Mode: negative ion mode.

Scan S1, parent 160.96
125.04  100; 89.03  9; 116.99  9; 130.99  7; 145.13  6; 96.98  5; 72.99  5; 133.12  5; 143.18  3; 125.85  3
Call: Ion formula probably C6H3Cl2O-. A better scan would help confirm this. Retention time: 94 s. Collision energy 35.

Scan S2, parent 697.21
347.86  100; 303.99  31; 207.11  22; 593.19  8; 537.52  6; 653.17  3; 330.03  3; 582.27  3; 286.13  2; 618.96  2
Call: Ion formula probably C32H37N6O8S2-. Another ion of the same compound would help confirm this. Retention time: 96 s. Collision energy 35.

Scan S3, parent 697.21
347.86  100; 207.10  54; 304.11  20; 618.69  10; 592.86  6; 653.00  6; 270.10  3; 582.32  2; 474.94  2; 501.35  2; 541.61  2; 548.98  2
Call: Ion formula probably C32H37N6O8S2-. Another ion of the same compound would help confirm this. Retention time: 97 s. Collision energy 35.

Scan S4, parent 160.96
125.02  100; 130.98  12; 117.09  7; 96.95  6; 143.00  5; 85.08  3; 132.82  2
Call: Ion formula probably C6H3Cl2O-. Possibly formed in the source. Retention time: 98 s. Collision energy 35.

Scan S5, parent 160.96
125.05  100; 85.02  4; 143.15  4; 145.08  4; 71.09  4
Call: Ion formula probably C6H3Cl2O-. Possibly formed in the source. Retention time: 99 s. Collision energy 35.

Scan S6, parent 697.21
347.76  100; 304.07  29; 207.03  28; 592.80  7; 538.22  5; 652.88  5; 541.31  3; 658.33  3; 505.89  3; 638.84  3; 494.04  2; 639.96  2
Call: Ion formula probably C32H37N6O8S2-. Another ion of the same compound would help confirm this. Retention time: 100 s. Collision energy 35.

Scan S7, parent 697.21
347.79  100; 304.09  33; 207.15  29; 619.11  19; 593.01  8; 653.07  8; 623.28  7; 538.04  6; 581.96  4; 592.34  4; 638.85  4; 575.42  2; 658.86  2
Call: Ion formula probably C32H37N6O8S2-. Another ion of the same compound would help confirm this. Retention time: 101 s. Collision energy 35.

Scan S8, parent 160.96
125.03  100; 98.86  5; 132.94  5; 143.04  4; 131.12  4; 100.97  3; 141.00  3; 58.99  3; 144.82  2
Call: Ion formula probably C6H3Cl2O-. Possibly formed in the source. Retention time: 101 s. Collision energy 35.

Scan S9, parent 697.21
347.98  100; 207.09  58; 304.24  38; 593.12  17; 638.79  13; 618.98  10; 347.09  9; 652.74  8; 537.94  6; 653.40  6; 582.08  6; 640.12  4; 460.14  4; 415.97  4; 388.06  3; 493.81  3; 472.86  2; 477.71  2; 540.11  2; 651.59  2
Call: [2M-H]- of C16H19N3O4S; a weak lead is Ampicillin, CC1(C)SC2C(NC(=O)C(N)c3ccccc3)C(=O)N2C1C(=O)O or something close to it. Another ion of the same compound would help confirm this. Retention time: 103 s. Collision energy 35.

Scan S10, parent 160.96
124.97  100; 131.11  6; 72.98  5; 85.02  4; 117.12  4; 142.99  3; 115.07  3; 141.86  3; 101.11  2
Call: Ion formula probably C6H3Cl2O-. Possibly formed in the source. Retention time: 103 s. Collision energy 35.

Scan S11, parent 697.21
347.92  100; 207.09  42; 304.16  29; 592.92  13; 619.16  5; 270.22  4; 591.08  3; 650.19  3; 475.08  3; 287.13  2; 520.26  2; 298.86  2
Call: Ion formula probably C32H37N6O8S2-. Another ion of the same compound would help confirm this. Retention time: 105 s. Collision energy 35.

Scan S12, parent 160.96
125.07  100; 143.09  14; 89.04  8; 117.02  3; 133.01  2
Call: Ion formula probably C6H3Cl2O-. Possibly formed in the source. Retention time: 105 s. Collision energy 35.

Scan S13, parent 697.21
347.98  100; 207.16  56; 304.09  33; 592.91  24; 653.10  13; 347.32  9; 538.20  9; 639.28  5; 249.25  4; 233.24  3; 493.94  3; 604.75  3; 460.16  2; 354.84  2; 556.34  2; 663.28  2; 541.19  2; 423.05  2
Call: [2M-H]- of C16H19N3O4S; a weak lead is Ampicillin, CC1(C)SC2C(NC(=O)C(N)c3ccccc3)C(=O)N2C1C(=O)O or something close to it. Another ion of the same compound would help confirm this. Retention time: 106 s. Collision energy 35.

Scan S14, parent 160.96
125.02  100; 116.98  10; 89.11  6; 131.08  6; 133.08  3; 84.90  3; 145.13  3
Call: The ion is C6H3Cl2O-. Possibly formed in the source. Retention time: 107 s. Collision energy 35.

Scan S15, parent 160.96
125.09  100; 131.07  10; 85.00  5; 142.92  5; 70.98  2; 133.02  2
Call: Ion formula probably C6H3Cl2O-. Possibly formed in the source. Retention time: 108 s. Collision energy 35.

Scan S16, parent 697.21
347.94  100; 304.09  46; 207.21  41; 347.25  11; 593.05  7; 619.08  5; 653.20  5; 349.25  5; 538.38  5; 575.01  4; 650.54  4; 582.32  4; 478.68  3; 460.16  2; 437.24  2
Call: [2M-H]- of C16H19N3O4S; a weak lead is Ampicillin, CC1(C)SC2C(NC(=O)C(N)c3ccccc3)C(=O)N2C1C(=O)O or something close to it. Another ion of the same compound would help confirm this. Retention time: 110 s. Collision energy 35.

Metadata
Listed for the study as a whole: Jatropha curcas, blank sample
MS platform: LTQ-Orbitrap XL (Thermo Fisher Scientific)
Sample: dev stage: stage 1 (female flower-buds); isolate: KDRI2022_SE15_JC0001; organism: Jatropha curcas; tissue: fruit
Title: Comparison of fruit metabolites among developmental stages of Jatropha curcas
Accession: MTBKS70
